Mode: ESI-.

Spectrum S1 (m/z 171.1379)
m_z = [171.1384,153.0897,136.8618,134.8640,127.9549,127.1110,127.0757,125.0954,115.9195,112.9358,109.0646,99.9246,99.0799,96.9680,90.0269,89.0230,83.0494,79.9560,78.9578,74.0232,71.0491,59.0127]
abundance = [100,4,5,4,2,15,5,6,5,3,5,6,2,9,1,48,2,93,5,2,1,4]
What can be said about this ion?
C10H19O2-; most likely C10H20O2 as [M-H]-. No structure assigned.

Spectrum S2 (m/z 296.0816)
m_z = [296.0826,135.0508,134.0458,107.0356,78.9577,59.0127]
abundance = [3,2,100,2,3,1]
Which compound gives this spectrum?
[M-H]- of C11H15N5O3S; probably 5'-methylthioadenosine, CSCC1OC(n2cnc3c(N)ncnc32)C(O)C1O or a near isomer.
Peaks:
m/z 134.0458 C5H4N5- loss of C6H10O3S
m/z 296.0826 precursor
Chance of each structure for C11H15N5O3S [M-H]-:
22% 5'-methylthioadenosine, CSCC1OC(n2cnc3c(N)ncnc32)C(O)C1O
4% CSC1C(O)C(CO)OC1n1cnc2c(N)ncnc21
74% none of these

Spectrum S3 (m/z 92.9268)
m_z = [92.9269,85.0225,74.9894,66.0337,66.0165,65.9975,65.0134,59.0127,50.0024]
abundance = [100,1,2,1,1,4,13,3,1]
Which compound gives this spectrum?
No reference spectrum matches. Formula: undetermined.

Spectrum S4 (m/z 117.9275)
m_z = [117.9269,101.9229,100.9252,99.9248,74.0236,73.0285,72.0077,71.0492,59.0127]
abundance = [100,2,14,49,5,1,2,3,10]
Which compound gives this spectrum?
Likely inorganic or metal-containing ion.

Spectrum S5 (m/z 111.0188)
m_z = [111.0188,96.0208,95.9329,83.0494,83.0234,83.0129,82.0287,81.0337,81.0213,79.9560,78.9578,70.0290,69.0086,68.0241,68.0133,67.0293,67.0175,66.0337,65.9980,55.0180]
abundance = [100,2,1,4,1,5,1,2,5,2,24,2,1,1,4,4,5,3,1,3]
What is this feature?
C4H3N2O2-; most likely C4H4N2O2 as [M-H]-. No structure assigned.

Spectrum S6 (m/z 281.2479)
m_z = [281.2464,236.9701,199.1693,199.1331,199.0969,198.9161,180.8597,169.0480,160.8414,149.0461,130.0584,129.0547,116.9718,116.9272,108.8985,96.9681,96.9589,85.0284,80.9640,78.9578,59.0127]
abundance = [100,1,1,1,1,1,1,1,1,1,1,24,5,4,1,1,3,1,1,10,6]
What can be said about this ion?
C18H33O2-; most likely C18H34O2 as [M-H]-. No structure assigned.

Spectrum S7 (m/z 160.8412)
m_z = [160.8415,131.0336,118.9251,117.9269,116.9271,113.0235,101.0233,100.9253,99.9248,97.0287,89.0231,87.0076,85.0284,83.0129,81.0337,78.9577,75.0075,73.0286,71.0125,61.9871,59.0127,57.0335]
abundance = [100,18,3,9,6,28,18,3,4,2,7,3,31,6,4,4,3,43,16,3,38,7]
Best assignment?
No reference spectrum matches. Formula: undetermined.

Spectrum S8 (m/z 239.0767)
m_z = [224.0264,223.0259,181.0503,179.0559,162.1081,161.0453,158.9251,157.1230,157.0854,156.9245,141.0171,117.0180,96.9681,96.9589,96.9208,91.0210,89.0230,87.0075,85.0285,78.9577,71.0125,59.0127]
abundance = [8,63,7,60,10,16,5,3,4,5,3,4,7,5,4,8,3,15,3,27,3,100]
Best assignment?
Tentative composition C8H15O8-. Another ion of the same compound would help confirm this.

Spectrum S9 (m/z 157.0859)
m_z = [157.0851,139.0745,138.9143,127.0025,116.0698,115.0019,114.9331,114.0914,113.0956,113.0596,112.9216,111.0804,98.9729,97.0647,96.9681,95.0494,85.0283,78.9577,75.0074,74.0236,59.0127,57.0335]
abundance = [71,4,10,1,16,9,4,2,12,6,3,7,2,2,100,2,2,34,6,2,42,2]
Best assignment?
Composition C8H13O3-; not identified further.

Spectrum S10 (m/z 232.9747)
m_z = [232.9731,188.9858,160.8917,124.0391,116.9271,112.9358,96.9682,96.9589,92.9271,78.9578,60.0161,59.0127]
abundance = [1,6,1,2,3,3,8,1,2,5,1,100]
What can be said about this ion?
Tentative composition C7H5O7S-. This spectrum alone may not be enough to confirm it.

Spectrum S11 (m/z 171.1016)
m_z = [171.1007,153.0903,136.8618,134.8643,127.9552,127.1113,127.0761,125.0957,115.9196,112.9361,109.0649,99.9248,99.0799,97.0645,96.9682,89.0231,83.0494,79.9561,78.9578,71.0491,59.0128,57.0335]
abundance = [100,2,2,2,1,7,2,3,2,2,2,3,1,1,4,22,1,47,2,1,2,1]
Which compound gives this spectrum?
Tentative composition C9H15O3-. This spectrum alone may not be enough to confirm it.

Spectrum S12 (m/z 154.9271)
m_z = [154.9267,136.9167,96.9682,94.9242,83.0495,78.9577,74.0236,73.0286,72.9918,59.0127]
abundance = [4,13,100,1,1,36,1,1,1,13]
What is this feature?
Likely inorganic or metal-containing ion. A better scan would help confirm this.

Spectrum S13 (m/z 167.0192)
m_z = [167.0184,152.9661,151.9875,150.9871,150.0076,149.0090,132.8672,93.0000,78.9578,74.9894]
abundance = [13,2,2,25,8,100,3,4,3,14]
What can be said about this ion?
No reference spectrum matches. Candidate ion formulas, none certain: C5H11O2S2- (69% of fragment height); C5H3N4O3- (33% of fragment height). The first would be C5H12O2S2 as [M-H]-. If C5H11O2S2-: peaks explained: 150.9871 C4H7O2S2-, 149.0090 C5H9OS2-, 93.0000 C2H5O2S-, 74.9894 C2H3OS-. Precursor loses H2O to 149.0090.

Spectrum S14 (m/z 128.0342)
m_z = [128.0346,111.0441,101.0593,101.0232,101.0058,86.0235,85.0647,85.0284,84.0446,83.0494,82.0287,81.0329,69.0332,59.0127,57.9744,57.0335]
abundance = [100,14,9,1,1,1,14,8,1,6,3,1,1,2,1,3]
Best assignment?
Composition C5H6NO3-; not identified further.

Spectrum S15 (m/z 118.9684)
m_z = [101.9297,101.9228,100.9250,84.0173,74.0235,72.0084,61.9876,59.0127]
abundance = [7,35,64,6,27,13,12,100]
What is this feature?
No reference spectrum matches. Formula: undetermined.

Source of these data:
Source given for the study: Rattus norvegicus
Mass spectrometer: Thermo Q Exactive HF-X Orbitrap
Method: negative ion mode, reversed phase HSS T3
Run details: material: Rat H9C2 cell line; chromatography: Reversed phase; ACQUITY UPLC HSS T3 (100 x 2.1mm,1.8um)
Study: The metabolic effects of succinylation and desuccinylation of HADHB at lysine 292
